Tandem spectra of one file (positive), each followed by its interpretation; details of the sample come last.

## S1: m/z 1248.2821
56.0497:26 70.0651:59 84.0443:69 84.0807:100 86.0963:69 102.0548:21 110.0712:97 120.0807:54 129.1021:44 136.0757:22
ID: Small ions: 136.0757 C8H10NO+, 110.0712 C5H8N3+, 102.0548 C4H8NO2+, 86.0963 C5H12N+, 84.0807 C5H10N+, 84.0443 C4H6NO+, 70.0651 C4H8N+, 56.0497 C3H6N+. Commonly read as 136.0757 (tyrosine immonium), 110.0712 (histidine immonium), 86.0963 (leucine or isoleucine immonium), though other structures fit. RT 4.8 min.

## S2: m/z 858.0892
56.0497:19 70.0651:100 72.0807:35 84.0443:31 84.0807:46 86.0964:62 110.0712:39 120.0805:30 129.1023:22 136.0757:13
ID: Small ions: 136.0757 C8H10NO+, 110.0712 C5H8N3+, 86.0964 C5H12N+, 84.0807 C5H10N+, 84.0443 C4H6NO+, 72.0807 C4H10N+, 70.0651 C4H8N+, 56.0497 C3H6N+. Commonly read as 110.0712 (histidine immonium), 86.0964 (leucine or isoleucine immonium), 84.0807 (lysine or pipecolate immonium), though other structures fit. RT 4.8 min.

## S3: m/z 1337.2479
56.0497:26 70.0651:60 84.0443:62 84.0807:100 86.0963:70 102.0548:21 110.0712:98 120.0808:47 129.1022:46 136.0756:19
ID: Small ions: 136.0756 C8H10NO+, 110.0712 C5H8N3+, 102.0548 C4H8NO2+, 86.0963 C5H12N+, 84.0807 C5H10N+, 84.0443 C4H6NO+, 70.0651 C4H8N+, 56.0497 C3H6N+. Commonly read as 136.0756 (tyrosine immonium), 110.0712 (histidine immonium), 86.0963 (leucine or isoleucine immonium), though other structures fit. RT 4.8 min.

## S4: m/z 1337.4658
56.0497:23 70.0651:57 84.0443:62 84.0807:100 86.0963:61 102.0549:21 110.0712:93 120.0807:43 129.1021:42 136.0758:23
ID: Small ions: 136.0758 C8H10NO+, 110.0712 C5H8N3+, 102.0549 C4H8NO2+, 86.0963 C5H12N+, 84.0807 C5H10N+, 84.0443 C4H6NO+, 70.0651 C4H8N+, 56.0497 C3H6N+. Commonly read as 136.0758 (tyrosine immonium), 110.0712 (histidine immonium), 86.0963 (leucine or isoleucine immonium), though other structures fit. RT 4.8 min.

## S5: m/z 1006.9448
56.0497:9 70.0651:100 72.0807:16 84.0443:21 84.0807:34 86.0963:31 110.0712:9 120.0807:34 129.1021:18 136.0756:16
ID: Small ions: 136.0756 C8H10NO+, 110.0712 C5H8N3+, 86.0963 C5H12N+, 84.0807 C5H10N+, 84.0443 C4H6NO+, 72.0807 C4H10N+, 70.0651 C4H8N+, 56.0497 C3H6N+. Commonly read as 136.0756 (tyrosine immonium), 86.0963 (leucine or isoleucine immonium), 84.0807 (lysine or pipecolate immonium), though other structures fit. RT 4.8 min.

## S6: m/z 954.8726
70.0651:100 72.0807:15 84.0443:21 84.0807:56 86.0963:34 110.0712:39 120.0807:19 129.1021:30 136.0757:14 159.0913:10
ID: Small ions: 159.0913 C10H11N2+, 136.0757 C8H10NO+, 110.0712 C5H8N3+, 86.0963 C5H12N+, 84.0807 C5H10N+, 84.0443 C4H6NO+, 72.0807 C4H10N+, 70.0651 C4H8N+. Commonly read as 110.0712 (histidine immonium), 86.0963 (leucine or isoleucine immonium), 84.0807 (lysine or pipecolate immonium), though other structures fit. RT 4.8 min.

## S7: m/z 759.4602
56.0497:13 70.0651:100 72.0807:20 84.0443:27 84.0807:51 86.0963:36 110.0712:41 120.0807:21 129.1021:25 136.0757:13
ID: Small ions: 136.0757 C8H10NO+, 110.0712 C5H8N3+, 86.0963 C5H12N+, 84.0807 C5H10N+, 84.0443 C4H6NO+, 72.0807 C4H10N+, 70.0651 C4H8N+, 56.0497 C3H6N+. Commonly read as 110.0712 (histidine immonium), 86.0963 (leucine or isoleucine immonium), 84.0807 (lysine or pipecolate immonium), though other structures fit. RT 4.8 min.

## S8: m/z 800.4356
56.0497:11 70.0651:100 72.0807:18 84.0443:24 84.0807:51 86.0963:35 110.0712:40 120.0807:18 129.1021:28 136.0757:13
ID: Small ions: 136.0757 C8H10NO+, 110.0712 C5H8N3+, 86.0963 C5H12N+, 84.0807 C5H10N+, 84.0443 C4H6NO+, 72.0807 C4H10N+, 70.0651 C4H8N+, 56.0497 C3H6N+. Commonly read as 110.0712 (histidine immonium), 86.0963 (leucine or isoleucine immonium), 84.0807 (lysine or pipecolate immonium), though other structures fit. RT 4.9 min.

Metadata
Sample origin: Mus musculus
MS platform: Q Exactive
Extract: 70% methanol
Genotype: wild type
Material: liver
Data set: BAAT knockout mouse metabolome
